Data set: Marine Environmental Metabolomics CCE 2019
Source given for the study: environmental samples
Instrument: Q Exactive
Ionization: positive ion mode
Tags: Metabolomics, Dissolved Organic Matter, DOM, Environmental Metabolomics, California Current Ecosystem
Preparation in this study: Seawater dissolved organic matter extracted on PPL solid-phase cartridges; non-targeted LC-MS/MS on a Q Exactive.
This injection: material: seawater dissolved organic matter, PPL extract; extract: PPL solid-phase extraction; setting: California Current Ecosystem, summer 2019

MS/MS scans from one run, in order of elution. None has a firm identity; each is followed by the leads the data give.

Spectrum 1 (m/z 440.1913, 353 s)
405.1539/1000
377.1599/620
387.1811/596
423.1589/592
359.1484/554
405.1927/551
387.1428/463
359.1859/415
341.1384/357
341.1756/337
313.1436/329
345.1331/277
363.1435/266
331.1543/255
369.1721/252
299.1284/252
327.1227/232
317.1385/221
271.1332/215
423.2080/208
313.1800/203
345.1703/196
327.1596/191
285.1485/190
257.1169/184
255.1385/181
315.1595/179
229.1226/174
C21H30NO9+; most likely C21H26O9 as [M+NH4]+. No structure assigned.

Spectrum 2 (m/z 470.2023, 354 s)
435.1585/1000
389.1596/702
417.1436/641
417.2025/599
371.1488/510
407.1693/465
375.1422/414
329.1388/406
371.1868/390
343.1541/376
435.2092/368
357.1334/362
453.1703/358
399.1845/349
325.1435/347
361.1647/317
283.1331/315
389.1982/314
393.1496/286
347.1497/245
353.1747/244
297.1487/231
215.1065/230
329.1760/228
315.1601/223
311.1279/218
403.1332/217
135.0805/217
C22H32NO10+; most likely C22H28O10 as [M+NH4]+. No structure assigned.
Peak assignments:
m/z 389.1596 C21H25O7+ loss of CH7NO3
m/z 371.1488 C21H23O6+ loss of CH9NO4
m/z 361.1647 C20H25O6+
m/z 357.1334 C20H21O6+
m/z 347.1497 C19H23O6+
m/z 343.1541 C20H23O5+
m/z 329.1760 C20H25O4+
m/z 329.1388 C19H21O5+
m/z 325.1435 C20H21O4+
m/z 315.1601 C19H23O4+
m/z 311.1279 C19H19O4+
m/z 297.1487 C19H21O3+
m/z 215.1065 C14H15O2+
m/z 135.0805 C9H11O+

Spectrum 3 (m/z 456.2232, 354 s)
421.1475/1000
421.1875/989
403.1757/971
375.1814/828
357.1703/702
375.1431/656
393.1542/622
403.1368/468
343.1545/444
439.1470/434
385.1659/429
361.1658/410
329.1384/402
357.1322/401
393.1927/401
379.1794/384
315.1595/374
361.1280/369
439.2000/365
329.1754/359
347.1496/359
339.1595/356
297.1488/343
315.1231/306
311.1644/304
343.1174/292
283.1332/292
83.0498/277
C22H34NO9+; most likely C22H30O9 as [M+NH4]+. No structure assigned.
Peak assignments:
m/z 421.1875 C22H29O8+ loss of H2O + NH3
m/z 403.1757 C22H27O7+ loss of 2 H2O + NH3
m/z 393.1927 C21H29O7+ loss of CH5NO2
m/z 385.1659 C22H25O6+ loss of H9NO3
m/z 375.1814 C21H27O6+ loss of CH7NO3
m/z 361.1658 C20H25O6+ loss of C2H9NO3
m/z 357.1703 C21H25O5+ loss of CH9NO4
m/z 347.1496 C19H23O6+
m/z 343.1545 C20H23O5+
m/z 339.1595 C21H23O4+
m/z 329.1754 C20H25O4+
m/z 329.1384 C19H21O5+
m/z 315.1595 C19H23O4+
m/z 311.1644 C20H23O3+
m/z 297.1488 C19H21O3+
m/z 83.0498 C5H7O+

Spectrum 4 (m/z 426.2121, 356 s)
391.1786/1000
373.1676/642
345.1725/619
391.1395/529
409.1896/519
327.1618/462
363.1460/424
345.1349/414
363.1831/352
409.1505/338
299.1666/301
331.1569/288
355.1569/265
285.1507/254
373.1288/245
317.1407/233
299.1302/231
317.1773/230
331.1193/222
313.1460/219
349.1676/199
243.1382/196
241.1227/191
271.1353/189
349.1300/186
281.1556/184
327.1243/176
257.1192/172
The ion is C21H32NO8+. This scan alone may not settle the call.

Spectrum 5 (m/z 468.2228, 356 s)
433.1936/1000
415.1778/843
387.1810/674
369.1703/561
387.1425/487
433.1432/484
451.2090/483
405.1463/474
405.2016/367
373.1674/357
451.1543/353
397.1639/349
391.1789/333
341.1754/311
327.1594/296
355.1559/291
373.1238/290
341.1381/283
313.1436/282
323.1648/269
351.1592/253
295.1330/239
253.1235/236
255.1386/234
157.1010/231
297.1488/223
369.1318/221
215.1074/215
The ion is C23H34NO9+.

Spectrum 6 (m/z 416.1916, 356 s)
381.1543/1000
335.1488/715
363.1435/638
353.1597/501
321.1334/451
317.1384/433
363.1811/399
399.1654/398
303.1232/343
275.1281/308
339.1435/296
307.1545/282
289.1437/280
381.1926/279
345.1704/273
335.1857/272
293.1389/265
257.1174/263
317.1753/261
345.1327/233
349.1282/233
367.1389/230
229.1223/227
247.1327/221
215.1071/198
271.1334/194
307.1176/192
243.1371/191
C19H30NO9+; most likely C19H26O9 as [M+NH4]+. No structure assigned.
Peak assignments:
m/z 399.1654 C19H27O9+ loss of NH3
m/z 381.1543 C19H25O8+ loss of H2O + NH3
m/z 367.1389 C18H23O8+ loss of CH7NO
m/z 353.1597 C18H25O7+ loss of CH5NO2
m/z 349.1282 C18H21O7+ loss of CH9NO2
m/z 335.1488 C18H23O6+ loss of CH7NO3
m/z 321.1334 C17H21O6+ loss of C2H9NO3
m/z 317.1384 C18H21O5+ loss of CH9NO4
m/z 307.1545 C17H23O5+
m/z 307.1176 C16H19O6+
m/z 303.1232 C17H19O5+
m/z 293.1389 C16H21O5+
m/z 289.1437 C17H21O4+
m/z 275.1281 C16H19O4+
m/z 271.1334 C17H19O3+
m/z 257.1174 C16H17O3+
m/z 247.1327 C15H19O3+
m/z 215.1071 C14H15O2+

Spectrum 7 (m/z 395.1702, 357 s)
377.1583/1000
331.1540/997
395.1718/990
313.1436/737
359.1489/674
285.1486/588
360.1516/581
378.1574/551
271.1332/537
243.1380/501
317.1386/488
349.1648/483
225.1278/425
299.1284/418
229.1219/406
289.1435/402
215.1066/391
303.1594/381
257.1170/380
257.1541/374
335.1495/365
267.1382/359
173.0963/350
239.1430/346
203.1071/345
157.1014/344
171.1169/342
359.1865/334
C20H27O8+; most likely C20H26O8 as [M+H]+. No structure assigned. Likely class: Prenol lipids.
Peak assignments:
m/z 395.1718 C20H27O8+ precursor
m/z 359.1489 C20H23O6+ loss of 2 H2O
m/z 349.1648 C19H25O6+ loss of CH2O2
m/z 335.1495 C18H23O6+ loss of C2H4O2
m/z 331.1540 C19H23O5+ loss of CH2O2 + H2O
m/z 317.1386 C18H21O5+ loss of C2H6O3
m/z 313.1436 C19H21O4+ loss of CH6O4
m/z 303.1594 C18H23O4+ loss of C2H4O4
m/z 299.1284 C18H19O4+ loss of C2H8O4
m/z 289.1435 C17H21O4+
m/z 285.1486 C18H21O3+
m/z 271.1332 C17H19O3+
m/z 267.1382 C18H19O2+
m/z 257.1541 C17H21O2+
m/z 257.1170 C16H17O3+
m/z 243.1380 C16H19O2+
m/z 239.1430 C17H19O+
m/z 225.1278 C16H17O+
m/z 215.1066 C14H15O2+
m/z 203.1071 C13H15O2+
m/z 171.1169 C13H15+

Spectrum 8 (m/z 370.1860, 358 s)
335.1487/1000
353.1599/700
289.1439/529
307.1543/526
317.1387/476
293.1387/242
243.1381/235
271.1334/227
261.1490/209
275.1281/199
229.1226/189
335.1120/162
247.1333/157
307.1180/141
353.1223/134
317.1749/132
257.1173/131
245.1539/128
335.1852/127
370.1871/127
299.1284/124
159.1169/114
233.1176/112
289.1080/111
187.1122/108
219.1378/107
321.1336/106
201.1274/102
C18H28NO7+; most likely C18H24O7 as [M+NH4]+. No structure assigned.
Peak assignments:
m/z 370.1871 C18H28NO7+ precursor
m/z 353.1599 C18H25O7+ loss of NH3
m/z 321.1336 C17H21O6+ loss of CH7NO
m/z 317.1387 C18H21O5+ loss of 2 H2O + NH3
m/z 307.1543 C17H23O5+ loss of CH5NO2
m/z 307.1180 C16H19O6+ loss of C2H9NO
m/z 299.1284 C18H19O4+ loss of H9NO3
m/z 293.1387 C16H21O5+ loss of C2H7NO2
m/z 289.1439 C17H21O4+ loss of CH7NO3
m/z 289.1080 C16H17O5+ loss of C2H11NO2
m/z 275.1281 C16H19O4+ loss of C2H9NO3
m/z 271.1334 C17H19O3+ loss of CH9NO4
m/z 261.1490 C16H21O3+
m/z 257.1173 C16H17O3+
m/z 247.1333 C15H19O3+
m/z 245.1539 C16H21O2+
m/z 243.1381 C16H19O2+
m/z 233.1176 C14H17O3+
m/z 229.1226 C15H17O2+
m/z 219.1378 C14H19O2+
m/z 201.1274 C14H17O+
m/z 187.1122 C13H15O+
m/z 159.1169 C12H15+

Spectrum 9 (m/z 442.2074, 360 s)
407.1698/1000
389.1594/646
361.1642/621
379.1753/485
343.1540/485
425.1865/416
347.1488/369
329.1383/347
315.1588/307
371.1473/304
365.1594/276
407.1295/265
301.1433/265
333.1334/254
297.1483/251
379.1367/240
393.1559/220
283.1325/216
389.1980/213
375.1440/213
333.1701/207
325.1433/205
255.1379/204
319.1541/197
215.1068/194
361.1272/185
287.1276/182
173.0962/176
C21H32NO9+; most likely C21H28O9 as [M+NH4]+. No structure assigned.
Peak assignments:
m/z 393.1559 C20H25O8+ loss of CH7NO
m/z 389.1594 C21H25O7+ loss of 2 H2O + NH3
m/z 379.1753 C20H27O7+ loss of CH5NO2
m/z 375.1440 C20H23O7+ loss of CH9NO2
m/z 365.1594 C19H25O7+ loss of C2H7NO2
m/z 347.1488 C19H23O6+ loss of C2H9NO3
m/z 343.1540 C20H23O5+ loss of CH9NO4
m/z 333.1701 C19H25O5+
m/z 333.1334 C18H21O6+
m/z 329.1383 C19H21O5+
m/z 325.1433 C20H21O4+
m/z 319.1541 C18H23O5+
m/z 301.1433 C18H21O4+
m/z 215.1068 C14H15O2+

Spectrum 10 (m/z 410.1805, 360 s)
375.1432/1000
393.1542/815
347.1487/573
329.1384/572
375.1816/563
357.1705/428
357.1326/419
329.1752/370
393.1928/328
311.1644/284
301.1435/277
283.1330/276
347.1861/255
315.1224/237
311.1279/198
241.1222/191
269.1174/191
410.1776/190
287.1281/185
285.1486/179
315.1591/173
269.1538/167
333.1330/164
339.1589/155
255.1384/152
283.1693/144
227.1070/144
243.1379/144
C20H28NO8+; most likely C20H24O8 as [M+NH4]+. No structure assigned.

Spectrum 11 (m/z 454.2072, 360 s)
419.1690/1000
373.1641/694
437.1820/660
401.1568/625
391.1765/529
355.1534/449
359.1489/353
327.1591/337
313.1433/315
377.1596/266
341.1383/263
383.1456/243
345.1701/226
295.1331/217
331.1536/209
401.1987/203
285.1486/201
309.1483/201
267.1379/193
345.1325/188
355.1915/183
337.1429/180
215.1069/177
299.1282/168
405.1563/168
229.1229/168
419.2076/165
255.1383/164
C22H32NO9+; most likely C22H28O9 as [M+NH4]+. No structure assigned.
Peak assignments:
m/z 437.1820 C22H29O9+ loss of NH3
m/z 405.1563 C21H25O8+ loss of CH7NO
m/z 391.1765 C21H27O7+ loss of CH5NO2
m/z 377.1596 C20H25O7+ loss of C2H7NO2
m/z 359.1489 C20H23O6+ loss of C2H9NO3
m/z 345.1701 C20H25O5+
m/z 341.1383 C20H21O5+
m/z 327.1591 C20H23O4+
m/z 313.1433 C19H21O4+
m/z 295.1331 C19H19O3+
m/z 285.1486 C18H21O3+
m/z 255.1383 C17H19O2+
m/z 229.1229 C15H17O2+
m/z 215.1069 C14H15O2+

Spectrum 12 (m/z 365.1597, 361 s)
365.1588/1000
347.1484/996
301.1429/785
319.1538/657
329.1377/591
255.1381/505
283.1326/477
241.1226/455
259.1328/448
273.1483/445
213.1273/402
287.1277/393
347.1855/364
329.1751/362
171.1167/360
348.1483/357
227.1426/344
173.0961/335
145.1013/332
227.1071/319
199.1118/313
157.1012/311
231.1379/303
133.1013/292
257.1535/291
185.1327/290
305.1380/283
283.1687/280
C19H25O7+; most likely C19H24O7 as [M+H]+. No structure assigned.
Peak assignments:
m/z 365.1588 C19H25O7+ precursor
m/z 287.1277 C17H19O4+ loss of C2H6O3
m/z 259.1328 C16H19O3+
m/z 257.1535 C17H21O2+
m/z 255.1381 C17H19O2+
m/z 241.1226 C16H17O2+
m/z 231.1379 C15H19O2+
m/z 227.1071 C15H15O2+
m/z 213.1273 C15H17O+
m/z 199.1118 C14H15O+
m/z 185.1327 C14H17+
m/z 171.1167 C13H15+
m/z 133.1013 C10H13+

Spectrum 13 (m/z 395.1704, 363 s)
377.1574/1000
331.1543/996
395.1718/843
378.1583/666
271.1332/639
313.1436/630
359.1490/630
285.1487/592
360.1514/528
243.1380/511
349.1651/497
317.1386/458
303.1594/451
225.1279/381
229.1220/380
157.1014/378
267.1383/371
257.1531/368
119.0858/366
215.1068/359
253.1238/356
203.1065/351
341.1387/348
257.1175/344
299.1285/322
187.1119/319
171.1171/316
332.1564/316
C20H27O8+; most likely C20H26O8 as [M+H]+. No structure assigned.
Peak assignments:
m/z 395.1718 C20H27O8+ precursor
m/z 359.1490 C20H23O6+ loss of 2 H2O
m/z 349.1651 C19H25O6+ loss of CH2O2
m/z 341.1387 C20H21O5+ loss of 3 H2O
m/z 331.1543 C19H23O5+ loss of CH2O2 + H2O
m/z 317.1386 C18H21O5+ loss of C2H6O3
m/z 313.1436 C19H21O4+ loss of CH6O4
m/z 303.1594 C18H23O4+ loss of C2H4O4
m/z 299.1285 C18H19O4+ loss of C2H8O4
m/z 285.1487 C18H21O3+
m/z 271.1332 C17H19O3+
m/z 267.1383 C18H19O2+
m/z 257.1175 C16H17O3+
m/z 253.1238 C17H17O2+
m/z 243.1380 C16H19O2+
m/z 229.1220 C15H17O2+
m/z 225.1279 C16H17O+
m/z 215.1068 C14H15O2+
m/z 203.1065 C13H15O2+
m/z 187.1119 C13H15O+
m/z 171.1171 C13H15+
m/z 119.0858 C9H11+

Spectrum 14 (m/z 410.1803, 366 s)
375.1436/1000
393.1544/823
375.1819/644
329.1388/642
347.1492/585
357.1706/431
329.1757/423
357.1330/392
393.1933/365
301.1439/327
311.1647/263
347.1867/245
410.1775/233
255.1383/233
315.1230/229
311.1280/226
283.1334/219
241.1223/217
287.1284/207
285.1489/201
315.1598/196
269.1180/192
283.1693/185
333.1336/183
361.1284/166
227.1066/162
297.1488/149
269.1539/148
C20H28NO8+; most likely C20H24O8 as [M+NH4]+. No structure assigned.
Peak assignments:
m/z 410.1775 C20H28NO8+ precursor
m/z 393.1544 C20H25O8+ loss of NH3
m/z 361.1284 C19H21O7+ loss of CH7NO
m/z 347.1492 C19H23O6+ loss of CH5NO2
m/z 333.1336 C18H21O6+ loss of C2H7NO2
m/z 329.1388 C19H21O5+ loss of CH7NO3
m/z 315.1598 C19H23O4+ loss of CH5NO4
m/z 315.1230 C18H19O5+ loss of C2H9NO3
m/z 311.1280 C19H19O4+ loss of CH9NO4
m/z 301.1439 C18H21O4+
m/z 297.1488 C19H21O3+
m/z 287.1284 C17H19O4+
m/z 285.1489 C18H21O3+
m/z 283.1693 C19H23O2+
m/z 283.1334 C18H19O3+
m/z 269.1539 C18H21O2+
m/z 269.1180 C17H17O3+
m/z 255.1383 C17H19O2+
m/z 241.1223 C16H17O2+
m/z 227.1066 C15H15O2+

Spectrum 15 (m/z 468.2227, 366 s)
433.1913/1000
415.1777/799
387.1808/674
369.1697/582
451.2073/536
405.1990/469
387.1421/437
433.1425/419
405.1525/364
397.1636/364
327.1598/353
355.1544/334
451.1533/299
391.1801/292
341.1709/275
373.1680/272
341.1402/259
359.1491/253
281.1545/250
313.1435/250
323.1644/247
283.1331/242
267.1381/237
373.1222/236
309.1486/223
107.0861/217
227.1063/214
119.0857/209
C23H34NO9+; most likely C23H30O9 as [M+NH4]+. No structure assigned.

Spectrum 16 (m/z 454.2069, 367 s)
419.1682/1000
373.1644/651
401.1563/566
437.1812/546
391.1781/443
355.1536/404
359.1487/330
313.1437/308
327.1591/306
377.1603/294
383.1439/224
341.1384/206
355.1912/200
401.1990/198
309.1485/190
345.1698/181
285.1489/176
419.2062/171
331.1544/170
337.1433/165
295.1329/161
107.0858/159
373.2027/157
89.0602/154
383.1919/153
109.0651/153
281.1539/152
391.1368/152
C22H32NO9+; most likely C22H28O9 as [M+NH4]+. No structure assigned. Likely class: Prenol lipids.
Peak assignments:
m/z 437.1812 C22H29O9+ loss of NH3
m/z 377.1603 C20H25O7+ loss of C2H7NO2
m/z 373.1644 C21H25O6+ loss of CH7NO3
m/z 345.1698 C20H25O5+
m/z 341.1384 C20H21O5+
m/z 337.1433 C21H21O4+
m/z 331.1544 C19H23O5+
m/z 327.1591 C20H23O4+
m/z 313.1437 C19H21O4+
m/z 309.1485 C20H21O3+
m/z 295.1329 C19H19O3+
m/z 285.1489 C18H21O3+
m/z 281.1539 C19H21O2+
m/z 109.0651 C7H9O+
m/z 107.0858 C8H11+
m/z 89.0602 C4H9O2+

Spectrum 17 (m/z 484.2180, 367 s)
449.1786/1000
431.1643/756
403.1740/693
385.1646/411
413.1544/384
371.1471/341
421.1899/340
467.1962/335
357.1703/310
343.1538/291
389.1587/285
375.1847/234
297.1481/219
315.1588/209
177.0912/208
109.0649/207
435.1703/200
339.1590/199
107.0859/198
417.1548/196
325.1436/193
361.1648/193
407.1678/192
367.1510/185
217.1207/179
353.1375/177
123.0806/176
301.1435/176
The ion is C23H34NO10+. This scan alone may not settle the call.

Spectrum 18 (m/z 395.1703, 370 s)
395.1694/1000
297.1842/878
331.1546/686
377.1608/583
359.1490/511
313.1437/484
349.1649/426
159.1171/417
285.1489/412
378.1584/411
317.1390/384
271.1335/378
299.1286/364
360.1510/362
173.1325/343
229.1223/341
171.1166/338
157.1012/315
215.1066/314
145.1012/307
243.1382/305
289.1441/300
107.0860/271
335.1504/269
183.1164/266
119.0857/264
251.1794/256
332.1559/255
C20H27O8+; most likely C20H26O8 as [M+H]+. No structure assigned.
Peak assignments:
m/z 395.1694 C20H27O8+ precursor
m/z 377.1608 C20H25O7+ loss of H2O
m/z 359.1490 C20H23O6+ loss of 2 H2O
m/z 349.1649 C19H25O6+ loss of CH2O2
m/z 335.1504 C18H23O6+ loss of C2H4O2
m/z 331.1546 C19H23O5+ loss of CH2O2 + H2O
m/z 317.1390 C18H21O5+ loss of C2H6O3
m/z 313.1437 C19H21O4+ loss of CH6O4
m/z 299.1286 C18H19O4+ loss of C2H8O4
m/z 289.1441 C17H21O4+
m/z 285.1489 C18H21O3+
m/z 271.1335 C17H19O3+
m/z 243.1382 C16H19O2+
m/z 229.1223 C15H17O2+
m/z 215.1066 C14H15O2+
m/z 183.1164 C14H15+
m/z 173.1325 C13H17+
m/z 171.1166 C13H15+
m/z 159.1171 C12H15+
m/z 119.0857 C9H11+
m/z 107.0860 C8H11+

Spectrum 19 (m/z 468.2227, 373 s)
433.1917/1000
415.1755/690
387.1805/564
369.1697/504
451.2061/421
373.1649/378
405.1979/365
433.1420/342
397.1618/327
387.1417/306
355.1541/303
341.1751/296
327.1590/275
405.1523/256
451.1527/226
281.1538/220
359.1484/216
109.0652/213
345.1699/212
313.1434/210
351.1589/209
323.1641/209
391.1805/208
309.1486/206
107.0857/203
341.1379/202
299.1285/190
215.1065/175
C23H34NO9+; most likely C23H30O9 as [M+NH4]+. No structure assigned.
Peak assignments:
m/z 415.1755 C23H27O7+ loss of 2 H2O + NH3
m/z 387.1805 C22H27O6+ loss of CH7NO3
m/z 373.1649 C21H25O6+ loss of C2H9NO3
m/z 369.1697 C22H25O5+ loss of CH9NO4
m/z 355.1541 C21H23O5+
m/z 351.1589 C22H23O4+
m/z 345.1699 C20H25O5+
m/z 341.1751 C21H25O4+
m/z 327.1590 C20H23O4+
m/z 323.1641 C21H23O3+
m/z 309.1486 C20H21O3+
m/z 215.1065 C14H15O2+
m/z 109.0652 C7H9O+
m/z 107.0857 C8H11+
